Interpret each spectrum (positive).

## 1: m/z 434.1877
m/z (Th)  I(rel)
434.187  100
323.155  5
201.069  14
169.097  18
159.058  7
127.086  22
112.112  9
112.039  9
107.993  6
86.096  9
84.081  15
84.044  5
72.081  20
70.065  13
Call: Ion formula probably C17H32N5O4S2+. Estimated probability 0.64. Eluted at 1.8 min.
Peak formulas, by exact mass: 70.065 = C4H8N+ | 72.081 = C4H10N+ | 84.044 = C4H6NO+ | 84.081 = C5H10N+ | 86.096 = C5H12N+ | 107.993 = C2H6NS2+ | 112.039 = C5H6NO2+ | 112.112 = C7H14N+ | 127.086 = C6H11N2O+ | 159.058 = C6H11N2OS+ | 169.097 = C8H13N2O2+ | 323.155 = C12H27N4O2S2+ (loss of C5H5NO2) | 434.187 = C17H32N5O4S2+ (precursor)

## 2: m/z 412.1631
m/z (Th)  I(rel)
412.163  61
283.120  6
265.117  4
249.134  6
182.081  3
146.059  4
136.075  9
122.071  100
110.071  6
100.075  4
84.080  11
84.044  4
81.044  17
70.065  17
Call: Small ions: 122.071 C6H8N3+, 110.071 C5H8N3+, 84.080 C5H10N+, 81.044 C4H5N2+, 70.065 C4H8N+. Eluted at 1.8 min.

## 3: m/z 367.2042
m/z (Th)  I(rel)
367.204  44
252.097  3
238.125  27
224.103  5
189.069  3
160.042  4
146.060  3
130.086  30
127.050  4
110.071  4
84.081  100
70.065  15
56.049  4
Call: Ion formula probably C19H31N2O3S+. Estimated probability 0.62. Eluted at 1.8 min.
Peak formulas, by exact mass: 70.065 = C4H8N+ | 84.081 = C5H10N+ | 127.050 = C5H7N2O2+ | 130.086 = C6H12NO2+ | 160.042 = C6H10NO2S+ | 238.125 = C13H20NOS+ (loss of C6H11NO2) | 367.204 = C19H31N2O3S+ (precursor)

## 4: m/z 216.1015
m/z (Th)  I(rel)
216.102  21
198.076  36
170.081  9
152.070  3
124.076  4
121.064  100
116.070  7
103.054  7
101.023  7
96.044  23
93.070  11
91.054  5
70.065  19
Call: Likely formula C13H13NO2 ([M+H]+, ion C13H14NO2+). Estimated probability 0.78. Eluted at 1.9 min.
Candidates for C13H14NO2 [M]+, with the chance of each: Oc1ccc(CC[n+]2cccc(O)c2)cc1 (in silico) (0.19) | something else (0.81)
Peak formulas, by exact mass: 70.065 = C4H8N+ (loss of C9H6O2) | 91.054 = C7H7+ (loss of C6H7NO2) | 93.070 = C7H9+ (loss of C6H5NO2) | 96.044 = C5H6NO+ (loss of C8H8O) | 103.054 = C8H7+ (loss of C5H7NO2) | 116.070 = C5H10NO2+ (loss of C8H4) | 121.064 = C8H9O+ (loss of C5H5NO) | 124.076 = C7H10NO+ (loss of C6H4O) | 216.102 = C13H14NO2+ (precursor)

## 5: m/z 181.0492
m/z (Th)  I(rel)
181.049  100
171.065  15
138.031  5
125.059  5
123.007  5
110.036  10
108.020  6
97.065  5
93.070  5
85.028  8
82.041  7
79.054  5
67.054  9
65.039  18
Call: Small ions: 125.059 C7H9O2+, 93.070 C7H9+, 85.028 C4H5O2+, 79.054 C6H7+, 67.054 C5H7+, 65.039 C5H5+. Eluted at 2.0 min.

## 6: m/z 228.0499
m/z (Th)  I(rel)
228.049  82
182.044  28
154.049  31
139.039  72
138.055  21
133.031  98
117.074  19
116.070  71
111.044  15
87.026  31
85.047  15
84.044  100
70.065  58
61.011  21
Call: Ion formula probably C9H10NO6+. Eluted at 1.8 min.

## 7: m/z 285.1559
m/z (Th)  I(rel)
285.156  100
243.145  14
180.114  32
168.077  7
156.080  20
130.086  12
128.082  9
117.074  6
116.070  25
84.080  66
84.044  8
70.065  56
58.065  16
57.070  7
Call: Precursor loses C2H2O to 243.145. Ranked ion formulas (unconfirmed): C12H21N4O4+ (score 0.51, explains 93%). The first would be C12H20N4O4 as [M+H]+. Under C12H21N4O4+: fragments: 243.145 C10H19N4O3+, 168.077 C7H10N3O2+, 156.080 C11H10N+, 130.086 C6H12NO2+, 128.082 C5H10N3O+, 116.070 C5H10NO2+, 84.080 C5H10N+, 84.044 C4H6NO+, 70.065 C4H8N+, 58.065 C3H8N+, 57.070 C4H9+. Eluted at 1.8 min.

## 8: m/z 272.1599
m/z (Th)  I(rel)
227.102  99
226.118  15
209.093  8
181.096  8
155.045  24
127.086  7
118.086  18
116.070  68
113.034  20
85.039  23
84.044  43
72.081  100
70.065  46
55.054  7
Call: Ion formula probably C12H22N3O4+. Estimated probability 0.59. Eluted at 1.9 min.
Peak formulas, by exact mass: 55.054 = C4H7+ | 70.065 = C4H8N+ | 72.081 = C4H10N+ | 84.044 = C4H6NO+ (loss of C8H16N2O3) | 85.039 = C3H5N2O+ (loss of C9H17NO3) | 113.034 = C4H5N2O2+ (loss of C8H17NO2) | 116.070 = C5H10NO2+ (loss of C7H12N2O2) | 118.086 = C5H12NO2+ (loss of C7H10N2O2) | 127.086 = C6H11N2O+ (loss of C6H11NO3) | 155.045 = C6H7N2O3+ (loss of C6H15NO) | 181.096 = C9H13N2O2+ (loss of C3H9NO2) | 226.118 = C10H16N3O3+ (loss of C2H6O) | 227.102 = C10H15N2O4+ (loss of C2H7N)

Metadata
Sample origin: Mus musculus
Mass spectrometer: Q Exactive
Sample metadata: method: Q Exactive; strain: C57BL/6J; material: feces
Title: Hyperglycemic Gut Antibiotic Resilience
